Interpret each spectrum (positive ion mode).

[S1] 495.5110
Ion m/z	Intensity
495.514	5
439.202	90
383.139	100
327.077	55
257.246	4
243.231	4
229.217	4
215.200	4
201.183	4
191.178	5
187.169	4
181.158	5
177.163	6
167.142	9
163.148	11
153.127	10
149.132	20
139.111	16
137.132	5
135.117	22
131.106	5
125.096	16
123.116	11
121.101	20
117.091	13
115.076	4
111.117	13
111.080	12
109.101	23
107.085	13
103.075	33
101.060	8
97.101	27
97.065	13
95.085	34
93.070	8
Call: Ion formula probably C33H67O2+. Estimated probability 0.59. It comes off at 4103 s.
Peaks: 93.070: C7H9+; 95.085: C7H11+; 97.065: C6H9O+; 97.101: C7H13+; 101.060: C5H9O2+; 103.075: C5H11O2+; 107.085: C8H11+; 109.101: C8H13+; 111.080: C7H11O+; 111.117: C8H15+; 115.076: C6H11O2+; 117.091: C6H13O2+; 121.101: C9H13+; 123.116: C9H15+; 125.096: C8H13O+; 131.106: C7H15O2+; 135.117: C10H15+; 137.132: C10H17+; 139.111: C9H15O+; 149.132: C11H17+; 153.127: C10H17O+; 163.148: C12H19+; 167.142: C11H19O+; 177.163: C13H21+; 181.158: C12H21O+; 187.169: C11H23O2+; 191.178: C14H23+; 495.514: precursor

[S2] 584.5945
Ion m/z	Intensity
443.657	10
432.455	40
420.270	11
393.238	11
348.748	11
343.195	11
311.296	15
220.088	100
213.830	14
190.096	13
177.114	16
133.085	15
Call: Tentative formulas, best first: C37H78NO3+, score 0.13. It comes off at 4104 s.

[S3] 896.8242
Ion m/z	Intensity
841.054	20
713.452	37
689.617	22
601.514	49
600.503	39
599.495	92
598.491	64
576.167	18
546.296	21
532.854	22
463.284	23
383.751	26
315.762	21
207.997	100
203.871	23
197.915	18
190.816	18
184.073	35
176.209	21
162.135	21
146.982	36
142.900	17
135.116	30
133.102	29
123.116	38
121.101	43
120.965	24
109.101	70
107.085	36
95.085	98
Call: Low-mass fragments fit 123.116 C9H15+, 121.101 C9H13+, 109.101 C8H13+, 107.085 C8H11+, 95.085 C7H11+. It comes off at 4127 s.

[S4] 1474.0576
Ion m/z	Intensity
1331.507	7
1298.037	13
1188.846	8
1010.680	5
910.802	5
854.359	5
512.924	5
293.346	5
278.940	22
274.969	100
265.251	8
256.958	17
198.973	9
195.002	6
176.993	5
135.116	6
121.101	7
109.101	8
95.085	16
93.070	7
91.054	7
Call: Low-mass fragments fit 135.116 C10H15+, 121.101 C9H13+, 109.101 C8H13+, 95.085 C7H11+, 93.070 C7H9+, 91.054 C7H7+. It comes off at 4137 s.

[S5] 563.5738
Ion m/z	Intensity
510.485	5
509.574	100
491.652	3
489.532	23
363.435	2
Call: Reads as inorganic or metal-containing ion. Estimated probability 0.80. It comes off at 4144 s.

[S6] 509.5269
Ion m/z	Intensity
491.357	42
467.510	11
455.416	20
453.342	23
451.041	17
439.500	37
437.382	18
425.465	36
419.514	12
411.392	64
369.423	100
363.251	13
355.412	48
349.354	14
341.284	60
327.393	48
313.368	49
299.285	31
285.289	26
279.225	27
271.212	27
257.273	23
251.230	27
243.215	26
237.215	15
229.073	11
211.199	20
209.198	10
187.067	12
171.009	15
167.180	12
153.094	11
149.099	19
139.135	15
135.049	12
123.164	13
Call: Ion formula probably C34H69O2+. A better scan would help confirm this. It comes off at 4145 s.

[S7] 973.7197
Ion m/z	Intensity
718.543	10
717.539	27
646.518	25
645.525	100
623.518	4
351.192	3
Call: Ion formula probably C63H98NaO6+. It comes off at 4146 s.
Peaks: 645.525: C44H69O3+; 646.518: C40H70O6+•; 717.539: C45H74NaO5+

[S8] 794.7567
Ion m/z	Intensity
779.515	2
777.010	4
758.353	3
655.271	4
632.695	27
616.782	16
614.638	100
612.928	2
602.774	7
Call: Ion formula probably C50H100NO5+. A better scan would help confirm this. It comes off at 4148 s.

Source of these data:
Source: Mus musculus
MS platform: LTQ Orbitrap Velos
Study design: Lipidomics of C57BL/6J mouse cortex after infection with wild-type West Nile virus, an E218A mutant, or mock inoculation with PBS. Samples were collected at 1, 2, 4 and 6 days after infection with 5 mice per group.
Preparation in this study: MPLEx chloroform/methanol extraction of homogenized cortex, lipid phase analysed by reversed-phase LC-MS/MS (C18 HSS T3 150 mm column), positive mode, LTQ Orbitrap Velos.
Extract: MPLEx chloroform/methanol, lipid phase
Strain: C57BL/6J
Time: 4 days
Material: brain cortex
Method: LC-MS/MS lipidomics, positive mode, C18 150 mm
Treatment: wild-type West Nile virus
Project: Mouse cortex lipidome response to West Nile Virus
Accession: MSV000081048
